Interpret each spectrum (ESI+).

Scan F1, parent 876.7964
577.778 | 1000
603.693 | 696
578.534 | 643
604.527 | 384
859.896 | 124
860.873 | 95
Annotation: Best ion formula, uncertain: C55H106NO6+. It comes off at 27.9 min.

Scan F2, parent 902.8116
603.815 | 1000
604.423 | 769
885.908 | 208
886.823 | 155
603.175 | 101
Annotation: Composition C57H108NO6+; not identified further. It comes off at 27.9 min.

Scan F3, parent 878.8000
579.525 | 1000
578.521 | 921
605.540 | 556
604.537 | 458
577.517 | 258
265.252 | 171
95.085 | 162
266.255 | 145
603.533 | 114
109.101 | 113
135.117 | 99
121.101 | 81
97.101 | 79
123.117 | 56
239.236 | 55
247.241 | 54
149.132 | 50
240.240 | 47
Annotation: Best ion formula, uncertain: C55H106NO6+. What was isolated is the M+2 isotope of that ion. It comes off at 27.9 min.

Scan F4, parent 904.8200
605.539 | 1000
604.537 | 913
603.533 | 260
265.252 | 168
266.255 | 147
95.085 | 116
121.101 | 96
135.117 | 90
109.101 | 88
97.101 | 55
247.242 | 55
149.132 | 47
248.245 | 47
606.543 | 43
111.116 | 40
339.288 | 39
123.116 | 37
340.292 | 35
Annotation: Composition C57H108NO6+; not identified further. What was isolated is the M+2 isotope of that ion. It comes off at 27.9 min.

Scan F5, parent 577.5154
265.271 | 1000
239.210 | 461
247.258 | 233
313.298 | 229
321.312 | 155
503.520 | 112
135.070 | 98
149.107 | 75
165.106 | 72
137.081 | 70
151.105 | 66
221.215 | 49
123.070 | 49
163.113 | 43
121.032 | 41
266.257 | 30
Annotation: Composition C37H69O4+; not identified further. This scan alone may not settle the call. It comes off at 28.0 min.

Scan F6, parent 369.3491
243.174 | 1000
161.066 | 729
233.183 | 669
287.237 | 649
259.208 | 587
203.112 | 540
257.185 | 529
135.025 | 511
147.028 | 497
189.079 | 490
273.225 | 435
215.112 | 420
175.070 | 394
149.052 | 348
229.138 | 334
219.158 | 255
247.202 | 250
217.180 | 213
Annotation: Composition C27H45+; not identified further. This scan alone may not settle the call. Some main peaks are unassigned, so the spectrum may be mixed. It comes off at 28.0 min.

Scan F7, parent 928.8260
629.608 | 1000 (C39H81O5+)
911.839 | 806
601.588 | 581 (C41H77O2+)
631.569 | 461
603.571 | 256 (C40H75O3+)
893.855 | 89
627.694 | 61
606.634 | 40
Annotation: Best ion formula, uncertain: C59H110NO6+. It comes off at 28.0 min.

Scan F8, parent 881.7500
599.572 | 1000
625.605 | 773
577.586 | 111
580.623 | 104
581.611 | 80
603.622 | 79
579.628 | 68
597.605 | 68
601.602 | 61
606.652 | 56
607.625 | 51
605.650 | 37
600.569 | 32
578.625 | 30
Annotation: C55H102NaO6+; most likely C55H102O6 as [M+Na]+. No structure assigned. This scan alone may not settle the call. It comes off at 28.1 min.

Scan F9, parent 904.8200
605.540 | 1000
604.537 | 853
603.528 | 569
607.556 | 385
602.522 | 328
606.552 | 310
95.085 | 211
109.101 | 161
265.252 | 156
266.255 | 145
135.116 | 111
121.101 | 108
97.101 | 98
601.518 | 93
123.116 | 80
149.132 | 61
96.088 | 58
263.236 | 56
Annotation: Composition C57H108NO6+; not identified further. What was isolated is the M+2 isotope of that ion. It comes off at 28.1 min.

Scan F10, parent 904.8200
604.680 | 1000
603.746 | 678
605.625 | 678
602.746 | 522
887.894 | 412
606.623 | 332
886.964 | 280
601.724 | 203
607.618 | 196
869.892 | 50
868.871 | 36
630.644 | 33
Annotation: Best ion formula, uncertain: C57H108NO6+. What was isolated is the M+2 isotope of that ion. It comes off at 28.1 min.

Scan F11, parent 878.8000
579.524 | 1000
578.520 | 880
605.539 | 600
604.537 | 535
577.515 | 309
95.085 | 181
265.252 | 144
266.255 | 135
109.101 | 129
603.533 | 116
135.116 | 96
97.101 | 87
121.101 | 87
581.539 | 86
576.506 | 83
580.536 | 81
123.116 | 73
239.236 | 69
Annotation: Best ion formula, uncertain: C55H106NO6+. What was isolated is the M+2 isotope of that ion. It comes off at 28.1 min.

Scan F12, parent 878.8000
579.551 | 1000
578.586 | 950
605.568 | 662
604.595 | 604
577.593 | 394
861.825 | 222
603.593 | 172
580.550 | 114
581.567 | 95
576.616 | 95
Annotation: Best ion formula, uncertain: C55H106NO6+. What was isolated is the M+2 isotope of that ion. It comes off at 28.1 min.

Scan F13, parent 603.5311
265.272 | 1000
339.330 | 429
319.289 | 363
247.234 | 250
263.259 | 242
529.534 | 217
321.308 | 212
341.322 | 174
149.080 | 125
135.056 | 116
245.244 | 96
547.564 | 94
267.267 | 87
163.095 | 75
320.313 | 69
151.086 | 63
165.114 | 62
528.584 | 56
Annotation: Best ion formula, uncertain: C39H71O4+. It comes off at 28.1 min.

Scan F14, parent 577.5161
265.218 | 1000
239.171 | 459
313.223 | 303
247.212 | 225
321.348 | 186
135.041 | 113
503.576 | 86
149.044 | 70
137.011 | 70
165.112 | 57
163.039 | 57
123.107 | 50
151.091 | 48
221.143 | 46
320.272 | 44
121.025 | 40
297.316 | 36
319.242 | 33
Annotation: Best ion formula, uncertain: C37H69O4+. This scan alone may not settle the call. It comes off at 28.1 min.

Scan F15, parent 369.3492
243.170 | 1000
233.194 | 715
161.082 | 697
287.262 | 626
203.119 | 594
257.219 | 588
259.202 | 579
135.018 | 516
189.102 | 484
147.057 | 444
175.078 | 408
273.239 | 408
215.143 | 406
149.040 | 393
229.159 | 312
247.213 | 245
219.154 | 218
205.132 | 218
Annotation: Composition C27H45+; not identified further. This scan alone may not settle the call. Some main peaks are unassigned, so the spectrum may be mixed. It comes off at 28.1 min.

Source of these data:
Source: Homo sapiens
Mass spectrometer: LTQ Velos ETD
Preparation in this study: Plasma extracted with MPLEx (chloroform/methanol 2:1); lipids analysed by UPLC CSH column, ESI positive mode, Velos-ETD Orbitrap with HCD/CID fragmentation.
This injection: method: LC-MS/MS lipidomics, positive mode; clinical group: undiagnosed disease network participant (proband or relative); material: blood plasma
Data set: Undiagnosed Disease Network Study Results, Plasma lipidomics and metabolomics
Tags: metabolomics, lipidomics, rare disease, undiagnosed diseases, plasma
